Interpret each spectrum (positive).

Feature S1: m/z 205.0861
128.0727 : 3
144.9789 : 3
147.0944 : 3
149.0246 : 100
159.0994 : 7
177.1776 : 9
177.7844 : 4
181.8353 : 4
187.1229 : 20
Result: Best ion formula, uncertain: C12H13O3+. A better scan would help confirm this. Eluted at 24.9 min.
Peak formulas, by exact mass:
- 149.0246 C8H5O3+ (loss of C4H8)

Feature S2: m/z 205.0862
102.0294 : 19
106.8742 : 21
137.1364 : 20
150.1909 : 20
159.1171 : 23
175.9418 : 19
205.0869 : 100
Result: Best ion formula, uncertain: C12H13O3+. A better scan would help confirm this. Eluted at 25.5 min.

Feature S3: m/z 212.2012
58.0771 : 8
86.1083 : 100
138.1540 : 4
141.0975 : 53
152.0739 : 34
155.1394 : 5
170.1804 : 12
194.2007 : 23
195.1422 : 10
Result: The ion is C13H26NO+. A better scan would help confirm this. Eluted at 25.7 min.

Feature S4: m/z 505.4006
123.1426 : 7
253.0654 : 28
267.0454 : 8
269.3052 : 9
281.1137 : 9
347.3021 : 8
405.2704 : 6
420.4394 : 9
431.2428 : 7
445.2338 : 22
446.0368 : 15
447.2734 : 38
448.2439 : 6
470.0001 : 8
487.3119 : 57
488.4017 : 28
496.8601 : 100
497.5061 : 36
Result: Best ion formula, uncertain: C30H53N2O4+. A better scan would help confirm this. Much of the strong signal is not assigned to this ion. Eluted at 25.5 min.

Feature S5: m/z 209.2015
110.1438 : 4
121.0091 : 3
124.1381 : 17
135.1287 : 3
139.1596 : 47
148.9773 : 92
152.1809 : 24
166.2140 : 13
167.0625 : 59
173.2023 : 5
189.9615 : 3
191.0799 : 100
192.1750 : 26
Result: The ion is C13H25N2+. A better scan would help confirm this. Much of the strong signal is not assigned to this ion. Eluted at 25.5 min.

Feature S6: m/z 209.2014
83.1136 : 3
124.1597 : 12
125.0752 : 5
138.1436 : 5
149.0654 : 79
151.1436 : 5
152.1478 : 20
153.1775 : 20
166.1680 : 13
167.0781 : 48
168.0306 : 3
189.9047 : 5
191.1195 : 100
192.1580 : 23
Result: The ion is C13H25N2+. A better scan would help confirm this. Much of the strong signal is not assigned to this ion. Eluted at 25.0 min.

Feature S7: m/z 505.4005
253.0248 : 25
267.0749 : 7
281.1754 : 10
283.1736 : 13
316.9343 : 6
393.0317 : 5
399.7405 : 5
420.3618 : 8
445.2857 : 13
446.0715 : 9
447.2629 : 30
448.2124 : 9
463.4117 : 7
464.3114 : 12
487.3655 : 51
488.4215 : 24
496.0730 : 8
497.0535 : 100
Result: Best ion formula, uncertain: C30H53N2O4+. A better scan would help confirm this. Eluted at 26.3 min.

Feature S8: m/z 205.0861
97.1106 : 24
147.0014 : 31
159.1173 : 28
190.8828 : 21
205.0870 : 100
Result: Best ion formula, uncertain: C12H13O3+. Eluted at 26.0 min.

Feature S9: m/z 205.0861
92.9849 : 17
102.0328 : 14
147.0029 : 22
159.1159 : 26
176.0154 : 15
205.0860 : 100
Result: Best ion formula, uncertain: C12H13O3+. A better scan would help confirm this. Eluted at 25.8 min.

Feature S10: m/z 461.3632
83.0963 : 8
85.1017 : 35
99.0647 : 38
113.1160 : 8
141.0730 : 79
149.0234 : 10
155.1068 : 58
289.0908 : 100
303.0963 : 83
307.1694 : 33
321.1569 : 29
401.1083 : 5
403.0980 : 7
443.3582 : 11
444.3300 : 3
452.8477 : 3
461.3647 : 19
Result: The ion is C29H49O4+. A better scan would help confirm this. Much of the strong signal is not assigned to this ion. Eluted at 26.2 min.

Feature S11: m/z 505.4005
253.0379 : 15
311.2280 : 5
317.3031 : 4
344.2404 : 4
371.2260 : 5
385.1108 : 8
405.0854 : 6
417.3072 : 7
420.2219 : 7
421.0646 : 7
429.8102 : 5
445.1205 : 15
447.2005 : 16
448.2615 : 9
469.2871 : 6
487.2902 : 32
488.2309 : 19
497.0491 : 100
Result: Best ion formula, uncertain: C30H53N2O4+. A better scan would help confirm this. Eluted at 25.2 min.

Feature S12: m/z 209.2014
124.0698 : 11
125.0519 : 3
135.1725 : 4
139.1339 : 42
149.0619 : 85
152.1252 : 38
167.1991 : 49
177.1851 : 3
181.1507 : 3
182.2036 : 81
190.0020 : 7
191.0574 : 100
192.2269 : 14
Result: The ion is C13H25N2+. A better scan would help confirm this. Much of the strong signal is not assigned to this ion. Eluted at 25.8 min.

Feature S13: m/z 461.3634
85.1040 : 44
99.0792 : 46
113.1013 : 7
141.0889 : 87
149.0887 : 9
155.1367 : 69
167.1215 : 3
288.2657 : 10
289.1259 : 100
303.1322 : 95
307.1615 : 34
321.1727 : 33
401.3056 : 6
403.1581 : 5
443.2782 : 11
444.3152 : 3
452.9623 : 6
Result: The ion is C29H49O4+. A better scan would help confirm this. Much of the strong signal is not assigned to this ion. Eluted at 25.6 min.

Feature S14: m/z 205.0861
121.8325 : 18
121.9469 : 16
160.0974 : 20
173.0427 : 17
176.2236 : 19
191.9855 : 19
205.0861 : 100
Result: Best ion formula, uncertain: C12H13O3+. A better scan would help confirm this. Eluted at 26.3 min.

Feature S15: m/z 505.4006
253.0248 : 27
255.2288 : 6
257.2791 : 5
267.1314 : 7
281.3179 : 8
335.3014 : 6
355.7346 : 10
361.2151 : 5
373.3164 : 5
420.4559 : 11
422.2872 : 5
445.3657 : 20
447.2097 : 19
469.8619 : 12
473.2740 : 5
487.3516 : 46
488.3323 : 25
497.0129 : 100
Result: Reads as siloxane background ion. A better scan would help confirm this. Eluted at 26.2 min.

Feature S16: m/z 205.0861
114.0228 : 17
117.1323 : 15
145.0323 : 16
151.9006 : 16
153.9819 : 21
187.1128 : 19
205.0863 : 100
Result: Best ion formula, uncertain: C12H13O3+. A better scan would help confirm this. Eluted at 26.2 min.

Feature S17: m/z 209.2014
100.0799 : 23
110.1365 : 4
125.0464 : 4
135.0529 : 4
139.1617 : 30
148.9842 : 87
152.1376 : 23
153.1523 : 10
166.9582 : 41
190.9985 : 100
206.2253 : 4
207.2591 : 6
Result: The ion is C13H25N2+. A better scan would help confirm this. Much of the strong signal is not assigned to this ion. Eluted at 25.2 min.

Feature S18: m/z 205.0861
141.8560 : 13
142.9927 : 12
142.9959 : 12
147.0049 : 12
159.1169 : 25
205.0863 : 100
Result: Best ion formula, uncertain: C12H13O3+. A better scan would help confirm this. Eluted at 25.2 min.

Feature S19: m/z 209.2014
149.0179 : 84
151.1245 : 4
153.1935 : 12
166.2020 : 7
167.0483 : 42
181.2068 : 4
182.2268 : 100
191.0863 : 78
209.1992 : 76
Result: The ion is C13H25N2+. A better scan would help confirm this. Much of the strong signal is not assigned to this ion. Eluted at 26.0 min.

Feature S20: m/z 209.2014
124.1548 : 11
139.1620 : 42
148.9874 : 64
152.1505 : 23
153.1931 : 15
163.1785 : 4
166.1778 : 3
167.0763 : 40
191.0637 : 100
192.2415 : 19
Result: The ion is C13H25N2+. A better scan would help confirm this. Much of the strong signal is not assigned to this ion. Eluted at 26.2 min.

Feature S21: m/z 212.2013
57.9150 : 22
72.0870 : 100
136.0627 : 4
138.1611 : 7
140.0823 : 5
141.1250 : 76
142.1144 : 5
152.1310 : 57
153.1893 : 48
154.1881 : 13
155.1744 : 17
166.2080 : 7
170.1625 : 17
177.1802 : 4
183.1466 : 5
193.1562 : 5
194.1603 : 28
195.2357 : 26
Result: Best ion formula, uncertain: C13H26NO+. Much of the strong signal is not assigned to this ion. Eluted at 25.3 min.

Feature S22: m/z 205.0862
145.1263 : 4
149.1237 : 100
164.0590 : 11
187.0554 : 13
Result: The ion is C12H13O3+. A better scan would help confirm this. Much of the strong signal is not assigned to this ion. Eluted at 25.6 min.

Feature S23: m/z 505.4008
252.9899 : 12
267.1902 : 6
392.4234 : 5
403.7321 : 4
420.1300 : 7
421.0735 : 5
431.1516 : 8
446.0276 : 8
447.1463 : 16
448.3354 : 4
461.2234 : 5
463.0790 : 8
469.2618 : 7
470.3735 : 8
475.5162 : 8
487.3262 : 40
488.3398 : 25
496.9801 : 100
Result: Best ion formula, uncertain: C30H53N2O4+. A better scan would help confirm this. Eluted at 25.4 min.

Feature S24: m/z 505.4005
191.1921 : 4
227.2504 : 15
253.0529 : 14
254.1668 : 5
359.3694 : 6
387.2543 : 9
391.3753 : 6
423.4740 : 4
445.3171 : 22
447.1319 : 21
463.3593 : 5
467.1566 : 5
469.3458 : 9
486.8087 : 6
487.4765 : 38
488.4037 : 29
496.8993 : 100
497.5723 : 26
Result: Best ion formula, uncertain: C30H53N2O4+. A better scan would help confirm this. Eluted at 25.7 min.

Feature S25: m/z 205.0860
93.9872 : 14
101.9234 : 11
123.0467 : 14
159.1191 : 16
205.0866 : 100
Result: Best ion formula, uncertain: C12H13O3+. A better scan would help confirm this. Eluted at 25.0 min.

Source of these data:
Sample origin: Homo sapiens
Acquired on: LTQ Velos ETD
This injection: method: lipidomics LC-MS/MS positive mode; clinical group: reference population (no known metabolic disease); material: cerebrospinal fluid
Data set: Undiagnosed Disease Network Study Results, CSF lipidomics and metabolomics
